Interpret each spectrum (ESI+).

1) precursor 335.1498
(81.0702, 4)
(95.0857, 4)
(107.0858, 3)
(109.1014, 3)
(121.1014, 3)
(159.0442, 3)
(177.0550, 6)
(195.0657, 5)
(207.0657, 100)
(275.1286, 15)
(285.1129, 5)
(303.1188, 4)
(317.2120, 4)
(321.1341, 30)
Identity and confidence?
Likely COC(=O)CCC(C)=CCc1c(O)c2c(c(C)c1OC)COC2=O or a close isomer (C18H22O6, [M+H]+). Likely class: Isocoumarans. Observed at 9.7 min.
Annotated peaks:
- 81.0702 C6H9+
- 95.0857 C7H11+
- 177.0550 C10H9O3+
- 195.0657 C10H11O4+
- 207.0657 C11H11O4+
- 275.1286 C16H19O4+
- 285.1129 C17H17O4+
- 321.1341 C17H21O6+
Ranked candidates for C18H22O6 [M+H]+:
- COC(=O)CCC(C)=CCc1c(O)c2c(c(C)c1OC)COC2=O: 10%
- other: 90%

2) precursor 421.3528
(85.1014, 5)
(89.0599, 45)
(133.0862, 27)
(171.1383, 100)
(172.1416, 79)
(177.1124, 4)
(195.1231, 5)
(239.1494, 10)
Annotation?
Ion C23H49O6+, likely [M+H]+ of C23H48O6; structure open. Observed at 11.1 min.
Annotated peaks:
- 85.1014 C6H13+
- 171.1383 C10H19O2+
- 195.1231 C8H19O5+
- 239.1494 C10H23O6+
Ranked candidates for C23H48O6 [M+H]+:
- 2-[2-[2-[2-(2-tridecoxyethoxy)ethoxy]ethoxy]ethoxy]ethanol, CCCCCCCCCCCCCOCCOCCOCCOCCOCCO: 26%
- other: 74%

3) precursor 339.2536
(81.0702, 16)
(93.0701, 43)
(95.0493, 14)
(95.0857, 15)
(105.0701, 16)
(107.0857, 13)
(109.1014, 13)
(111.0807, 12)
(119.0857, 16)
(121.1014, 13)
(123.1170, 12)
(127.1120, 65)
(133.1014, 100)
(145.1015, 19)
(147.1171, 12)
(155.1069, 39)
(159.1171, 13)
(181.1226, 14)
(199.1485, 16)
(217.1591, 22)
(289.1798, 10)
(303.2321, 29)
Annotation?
Ion C20H35O4+, likely [M+H]+ of C20H34O4; structure open. Observed at 9.0 min.
Annotated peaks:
- 81.0702 C6H9+
- 93.0701 C7H9+
- 95.0493 C6H7O+
- 95.0857 C7H11+
- 105.0701 C8H9+
- 107.0857 C8H11+
- 109.1014 C8H13+
- 111.0807 C7H11O+
- 119.0857 C9H11+
- 121.1014 C9H13+
- 123.1170 C9H15+
- 127.1120 C8H15O+
- 145.1015 C11H13+
- 147.1171 C11H15+
- 155.1069 C9H15O2+
- 159.1171 C12H15+
- 181.1226 C11H17O2+
- 303.2321 C20H31O2+

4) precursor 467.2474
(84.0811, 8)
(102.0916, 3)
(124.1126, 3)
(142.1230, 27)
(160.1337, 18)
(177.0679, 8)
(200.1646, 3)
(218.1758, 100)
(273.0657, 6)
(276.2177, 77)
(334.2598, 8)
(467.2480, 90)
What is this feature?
Ion formula C19H40NaO11+; adduct and structure open. This ion alone may not settle the call. Much of the strong signal is not assigned to this ion. Observed at 3.6 min.

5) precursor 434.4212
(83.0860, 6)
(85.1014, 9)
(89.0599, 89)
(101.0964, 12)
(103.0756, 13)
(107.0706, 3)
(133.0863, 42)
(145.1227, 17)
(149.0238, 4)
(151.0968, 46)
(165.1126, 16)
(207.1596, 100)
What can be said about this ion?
[M+NH4]+ of C25H52O4; a weak lead is 2-[2-(2-nonadecoxyethoxy)ethoxy]ethanol, CCCCCCCCCCCCCCCCCCCOCCOCCOCCO or something close to it. Observed at 12.6 min.
Annotated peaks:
- 83.0860 C6H11+
- 85.1014 C6H13+
- 101.0964 C6H13O+
- 103.0756 C5H11O2+
- 145.1227 C8H17O2+
- 151.0968 C6H15O4+
- 165.1126 C7H17O4+
- 207.1596 C10H23O4+
Ranked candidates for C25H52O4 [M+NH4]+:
- 2-[2-(2-nonadecoxyethoxy)ethoxy]ethanol, CCCCCCCCCCCCCCCCCCCOCCOCCOCCO: 11%
- other: 89%

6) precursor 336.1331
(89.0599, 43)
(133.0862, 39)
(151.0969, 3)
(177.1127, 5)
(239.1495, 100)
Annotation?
[M+NH4]+ of C10H22O9S; best candidate, uncertain: O=S(=O)(O)OCCOCCOCCOCCOCCO. Observed at 0.7 min.
Annotated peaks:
- 89.0599 C4H9O2+
- 177.1127 C8H17O4+
- 239.1495 C10H23O6+
Ranked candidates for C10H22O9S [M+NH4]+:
- O=S(=O)(O)OCCOCCOCCOCCOCCO: 69%
- other: 31%

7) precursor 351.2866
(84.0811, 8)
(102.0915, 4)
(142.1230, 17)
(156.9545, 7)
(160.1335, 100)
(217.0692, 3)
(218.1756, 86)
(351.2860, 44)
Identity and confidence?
[M+H]+ of C17H38N2O5; best candidate, uncertain: CC(O)COC(C)CN(CCN(CC(C)O)CC(C)O)CC(C)O. Observed at 0.7 min.
Annotated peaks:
- 84.0811 C5H10N+
- 142.1230 C8H16NO+
- 160.1335 C8H18NO2+
- 218.1756 C11H24NO3+
- 351.2860 C17H39N2O5+ (precursor)
Ranked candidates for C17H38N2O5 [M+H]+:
- CC(O)COC(C)CN(CCN(CC(C)O)CC(C)O)CC(C)O: 61%
- other: 39%

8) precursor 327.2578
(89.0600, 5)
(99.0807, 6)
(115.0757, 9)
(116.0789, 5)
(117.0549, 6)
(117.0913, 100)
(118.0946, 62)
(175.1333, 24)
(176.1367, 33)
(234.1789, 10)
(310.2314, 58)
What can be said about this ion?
Best ion formula, uncertain: C15H36NO6+. The selected precursor is its M+1 isotope peak. Observed at 5.4 min.

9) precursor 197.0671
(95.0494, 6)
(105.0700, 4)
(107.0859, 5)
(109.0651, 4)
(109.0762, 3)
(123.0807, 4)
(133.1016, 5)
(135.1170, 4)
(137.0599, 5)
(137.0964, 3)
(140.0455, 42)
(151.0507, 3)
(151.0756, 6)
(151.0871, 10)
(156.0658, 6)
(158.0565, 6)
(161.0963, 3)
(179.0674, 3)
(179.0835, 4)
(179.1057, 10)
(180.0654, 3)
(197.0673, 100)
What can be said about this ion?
Ion C7H9N4O3+, likely [M+H]+ of C7H8N4O3; structure open. Observed at 2.5 min.

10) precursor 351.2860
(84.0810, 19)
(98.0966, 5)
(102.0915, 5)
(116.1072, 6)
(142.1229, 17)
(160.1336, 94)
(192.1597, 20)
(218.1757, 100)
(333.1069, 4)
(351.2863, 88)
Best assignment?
[M+H]+ of C17H38N2O5; best candidate, uncertain: CC(O)COC(C)CN(CCN(CC(C)O)CC(C)O)CC(C)O. Observed at 2.0 min.
Annotated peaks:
- 84.0810 C5H10N+
- 98.0966 C6H12N+
- 102.0915 C5H12NO+
- 116.1072 C6H14NO+
- 142.1229 C8H16NO+
- 160.1336 C8H18NO2+
- 192.1597 C9H22NO3+
- 218.1757 C11H24NO3+
- 351.2863 C17H39N2O5+ (precursor)
Ranked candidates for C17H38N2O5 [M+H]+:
- CC(O)COC(C)CN(CCN(CC(C)O)CC(C)O)CC(C)O: 60%
- other: 40%

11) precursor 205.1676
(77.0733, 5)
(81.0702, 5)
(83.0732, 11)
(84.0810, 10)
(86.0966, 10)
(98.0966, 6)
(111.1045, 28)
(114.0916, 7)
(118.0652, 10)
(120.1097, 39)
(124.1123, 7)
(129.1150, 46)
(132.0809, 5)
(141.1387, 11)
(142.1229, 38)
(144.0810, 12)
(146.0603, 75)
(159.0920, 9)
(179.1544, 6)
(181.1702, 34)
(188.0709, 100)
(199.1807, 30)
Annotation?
Fragments with one fitting formula: 141.1387 C8H17N2+, 124.1123 C8H14N+, 114.0916 C6H12NO+, 98.0966 C6H12N+, 86.0966 C5H12N+, 84.0810 C5H10N+, 81.0702 C6H9+. No confident formula. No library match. Observed at 2.7 min.

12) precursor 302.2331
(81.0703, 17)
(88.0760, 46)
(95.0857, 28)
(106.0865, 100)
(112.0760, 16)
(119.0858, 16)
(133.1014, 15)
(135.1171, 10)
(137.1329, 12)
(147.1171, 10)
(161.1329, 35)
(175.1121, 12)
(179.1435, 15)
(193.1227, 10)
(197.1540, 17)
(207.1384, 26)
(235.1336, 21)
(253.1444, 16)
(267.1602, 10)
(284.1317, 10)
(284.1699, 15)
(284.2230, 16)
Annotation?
A weak lead: FA 12:1;O amide of diethanolamine, C16H31NO4, [M+H]+. Observed at 8.3 min.
Annotated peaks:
- 81.0703 C6H9+
- 88.0760 C4H10NO+
- 95.0857 C7H11+
- 106.0865 C4H12NO2+
- 112.0760 C6H10NO+
- 119.0858 C9H11+
- 135.1171 C10H15+
- 137.1329 C10H17+
- 147.1171 C11H15+
- 161.1329 C12H17+
- 197.1540 C12H21O2+
- 207.1384 C13H19O2+
- 284.2230 C16H30NO3+

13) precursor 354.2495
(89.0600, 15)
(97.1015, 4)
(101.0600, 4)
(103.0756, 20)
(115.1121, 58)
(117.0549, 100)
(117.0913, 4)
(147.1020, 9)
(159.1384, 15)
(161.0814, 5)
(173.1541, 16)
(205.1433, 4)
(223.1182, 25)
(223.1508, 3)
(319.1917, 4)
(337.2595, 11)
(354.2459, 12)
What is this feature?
Best ion formula, uncertain: C16H36NO7+. Observed at 8.2 min.
Annotated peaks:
- 89.0600 C4H9O2+
- 97.1015 C7H13+
- 103.0756 C5H11O2+
- 115.1121 C7H15O+
- 117.0549 C5H9O3+
- 117.0913 C6H13O2+
- 147.1020 C7H15O3+
- 159.1384 C9H19O2+
- 161.0814 C7H13O4+
- 173.1541 C10H21O2+
- 205.1433 C10H21O4+
- 223.1182 C9H19O6+
- 354.2459 C16H36NO7+ (precursor)

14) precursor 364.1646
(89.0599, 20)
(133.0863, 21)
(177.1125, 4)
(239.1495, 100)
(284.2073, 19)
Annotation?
Precursor loses SO3 to 284.2073. Fragments with one fitting formula: 89.0599 C4H9O2+. Commonly read as 89.0599 (polyethylene glycol unit), though other structures fit. No confident formula. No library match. Observed at 0.8 min.

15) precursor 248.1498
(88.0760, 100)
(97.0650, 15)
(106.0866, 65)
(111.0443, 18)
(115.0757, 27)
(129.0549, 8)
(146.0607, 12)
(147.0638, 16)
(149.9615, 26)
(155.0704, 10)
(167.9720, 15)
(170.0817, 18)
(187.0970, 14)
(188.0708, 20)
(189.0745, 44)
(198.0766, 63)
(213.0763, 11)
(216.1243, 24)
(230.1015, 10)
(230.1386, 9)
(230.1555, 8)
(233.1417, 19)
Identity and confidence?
Ion C11H22NO5+, likely [M+H]+ of C11H21NO5; structure open. Observed at 3.1 min.
Annotated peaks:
- 88.0760 C4H10NO+
- 97.0650 C6H9O+
- 106.0866 C4H12NO2+
- 111.0443 C6H7O2+
- 115.0757 C6H11O2+
- 129.0549 C6H9O3+
- 146.0607 C9H8NO+
- 155.0704 C8H11O3+
- 170.0817 C8H12NO3+
- 187.0970 C9H15O4+
- 216.1243 C10H18NO4+
- 230.1386 C11H20NO4+

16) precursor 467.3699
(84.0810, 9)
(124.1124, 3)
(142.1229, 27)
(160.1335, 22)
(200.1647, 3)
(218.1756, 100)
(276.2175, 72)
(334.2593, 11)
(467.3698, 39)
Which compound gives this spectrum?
Best ion formula, uncertain: C23H51N2O7+. Observed at 4.0 min.
Annotated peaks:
- 84.0810 C5H10N+
- 142.1229 C8H16NO+
- 160.1335 C8H18NO2+
- 218.1756 C11H24NO3+
- 276.2175 C14H30NO4+
- 334.2593 C17H36NO5+
- 467.3698 C23H51N2O7+ (precursor)

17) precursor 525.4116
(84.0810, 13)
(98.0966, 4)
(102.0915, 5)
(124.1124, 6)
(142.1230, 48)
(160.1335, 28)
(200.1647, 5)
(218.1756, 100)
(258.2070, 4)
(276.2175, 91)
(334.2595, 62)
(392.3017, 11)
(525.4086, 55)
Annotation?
Ion C26H57N2O8+, likely [M+H]+ of C26H56N2O8; structure open. Likely class: Organooxygen compounds. Observed at 4.9 min.
Annotated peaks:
- 84.0810 C5H10N+
- 98.0966 C6H12N+
- 102.0915 C5H12NO+
- 124.1124 C8H14N+
- 142.1230 C8H16NO+
- 160.1335 C8H18NO2+
- 200.1647 C11H22NO2+
- 218.1756 C11H24NO3+
- 276.2175 C14H30NO4+
- 334.2595 C17H36NO5+
- 392.3017 C20H42NO6+
- 525.4086 C26H57N2O8+ (precursor)
Ranked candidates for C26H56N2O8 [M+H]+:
- CC(O)COC(C)CN(CCN(CC(C)OCC(C)O)CC(C)OCC(C)O)CC(C)OCC(C)O: 48%
- CC(CO)OCC(C)N(CCN(CC(C)OC(C)CO)C(C)COC(C)CO)CC(C)OC(C)CO: 4%
- other: 48%

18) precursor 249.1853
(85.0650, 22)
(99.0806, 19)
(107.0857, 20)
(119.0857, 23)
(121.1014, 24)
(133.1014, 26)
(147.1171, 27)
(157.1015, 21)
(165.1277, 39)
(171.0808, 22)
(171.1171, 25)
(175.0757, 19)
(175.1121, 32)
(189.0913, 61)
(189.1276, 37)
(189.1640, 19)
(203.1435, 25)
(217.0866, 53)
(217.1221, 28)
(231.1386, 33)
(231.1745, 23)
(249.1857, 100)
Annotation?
Ion formula C16H25O2+; adduct and structure open. Observed at 8.5 min.
Annotated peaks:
- 85.0650 C5H9O+
- 99.0806 C6H11O+
- 107.0857 C8H11+
- 119.0857 C9H11+
- 121.1014 C9H13+
- 147.1171 C11H15+
- 165.1277 C11H17O+
- 171.1171 C13H15+
- 175.1121 C12H15O+
- 189.1276 C13H17O+
- 189.1640 C14H21+
- 203.1435 C14H19O+
- 231.1745 C16H23O+
- 249.1857 C16H25O2+ (precursor)

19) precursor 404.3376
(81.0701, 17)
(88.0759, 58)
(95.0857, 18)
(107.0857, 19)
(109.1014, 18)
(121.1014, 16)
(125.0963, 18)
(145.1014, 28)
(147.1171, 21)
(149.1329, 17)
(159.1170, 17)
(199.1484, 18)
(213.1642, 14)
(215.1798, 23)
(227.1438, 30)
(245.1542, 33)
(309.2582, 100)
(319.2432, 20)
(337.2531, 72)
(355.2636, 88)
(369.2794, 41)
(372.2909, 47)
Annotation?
Ion formula C22H46NO5+; adduct and structure open. This scan alone may not settle the call. Observed at 9.1 min.

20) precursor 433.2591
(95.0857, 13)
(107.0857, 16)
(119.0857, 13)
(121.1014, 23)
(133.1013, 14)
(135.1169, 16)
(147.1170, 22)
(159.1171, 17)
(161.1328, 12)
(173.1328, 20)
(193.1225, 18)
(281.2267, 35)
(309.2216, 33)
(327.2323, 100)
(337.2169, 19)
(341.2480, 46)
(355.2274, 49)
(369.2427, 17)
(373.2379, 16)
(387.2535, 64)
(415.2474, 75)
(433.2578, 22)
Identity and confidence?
Ion C25H37O6+, likely [M+H]+ of C25H36O6; structure open. Observed at 10.2 min.
Annotated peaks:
- 95.0857 C7H11+
- 107.0857 C8H11+
- 119.0857 C9H11+
- 121.1014 C9H13+
- 135.1169 C10H15+
- 147.1170 C11H15+
- 159.1171 C12H15+
- 161.1328 C12H17+
- 173.1328 C13H17+
- 193.1225 C12H17O2+
- 281.2267 C21H29+
- 309.2216 C22H29O+
- 327.2323 C22H31O2+
- 337.2169 C23H29O2+
- 341.2480 C23H33O2+
- 355.2274 C23H31O3+
- 369.2427 C24H33O3+
- 373.2379 C23H33O4+
- 387.2535 C24H35O4+
- 433.2578 C25H37O6+ (precursor)

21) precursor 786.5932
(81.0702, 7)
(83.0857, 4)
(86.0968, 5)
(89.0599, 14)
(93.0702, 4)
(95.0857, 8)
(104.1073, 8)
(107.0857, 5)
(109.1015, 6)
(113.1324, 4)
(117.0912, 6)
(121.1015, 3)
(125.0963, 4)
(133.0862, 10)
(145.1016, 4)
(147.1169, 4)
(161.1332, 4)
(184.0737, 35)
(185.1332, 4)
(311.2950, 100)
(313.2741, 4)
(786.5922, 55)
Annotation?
Fragments with one fitting formula: 117.0912 C6H13O2+, 109.1015 C8H13+, 104.1073 C5H14NO+, 95.0857 C7H11+, 89.0599 C4H9O2+, 86.0968 C5H12N+, 81.0702 C6H9+. No confident formula. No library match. Observed at 11.9 min.

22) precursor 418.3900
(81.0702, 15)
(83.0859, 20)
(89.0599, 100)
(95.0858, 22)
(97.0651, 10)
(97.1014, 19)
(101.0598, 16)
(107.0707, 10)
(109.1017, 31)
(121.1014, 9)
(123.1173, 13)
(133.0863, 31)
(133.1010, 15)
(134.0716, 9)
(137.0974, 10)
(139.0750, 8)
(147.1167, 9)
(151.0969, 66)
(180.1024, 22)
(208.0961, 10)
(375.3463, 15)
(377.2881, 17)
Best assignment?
Ion C24H52NO4+, likely [M+NH4]+ of C24H48O4; structure open. Likely class: Organooxygen compounds. Observed at 12.0 min.
Annotated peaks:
- 81.0702 C6H9+
- 83.0859 C6H11+
- 95.0858 C7H11+
- 97.0651 C6H9O+
- 97.1014 C7H13+
- 101.0598 C5H9O2+
- 107.0707 C4H11O3+
- 109.1017 C8H13+
- 121.1014 C9H13+
- 123.1173 C9H15+
- 139.0750 C8H11O2+
- 147.1167 C11H15+
- 151.0969 C6H15O4+
Ranked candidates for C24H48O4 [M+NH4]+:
- 2-[2-[2-[(Z)-octadec-9-enoxy]ethoxy]ethoxy]ethanol, CCCCCCCCC=CCCCCCCCCOCCOCCOCCO: 30%
- other: 70%

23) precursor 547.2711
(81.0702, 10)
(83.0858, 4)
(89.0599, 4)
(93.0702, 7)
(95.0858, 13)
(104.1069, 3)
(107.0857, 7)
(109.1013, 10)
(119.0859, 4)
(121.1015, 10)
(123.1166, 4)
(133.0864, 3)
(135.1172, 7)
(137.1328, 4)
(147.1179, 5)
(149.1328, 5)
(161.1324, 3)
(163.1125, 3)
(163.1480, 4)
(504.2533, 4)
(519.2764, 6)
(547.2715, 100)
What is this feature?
Precursor loses CO to 519.2764. Fragments with one fitting formula: 163.1480 C12H19+, 163.1125 C11H15O+, 161.1324 C12H17+, 149.1328 C11H17+, 137.1328 C10H17+, 135.1172 C10H15+, 121.1015 C9H13+, 119.0859 C9H11+, 109.1013 C8H13+, 107.0857 C8H11+, 104.1069 C5H14NO+, 95.0858 C7H11+, 93.0702 C7H9+, 89.0599 C4H9O2+, 83.0858 C6H11+, 81.0702 C6H9+. Commonly read as 104.1069 (choline), 89.0599 (polyethylene glycol unit), though other structures fit. No confident formula. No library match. Observed at 12.1 min.

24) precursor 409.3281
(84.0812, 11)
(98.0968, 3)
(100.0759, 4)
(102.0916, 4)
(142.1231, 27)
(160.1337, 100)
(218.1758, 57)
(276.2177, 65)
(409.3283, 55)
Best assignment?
Fragments with one fitting formula: 160.1337 C8H18NO2+, 142.1231 C8H16NO+, 84.0812 C5H10N+. Formula candidates: C20H45N2O6+ (100% of fragment height). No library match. Observed at 3.1 min.

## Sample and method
Source given for the study: environmental samples
Acquired on: Q Exactive
Sample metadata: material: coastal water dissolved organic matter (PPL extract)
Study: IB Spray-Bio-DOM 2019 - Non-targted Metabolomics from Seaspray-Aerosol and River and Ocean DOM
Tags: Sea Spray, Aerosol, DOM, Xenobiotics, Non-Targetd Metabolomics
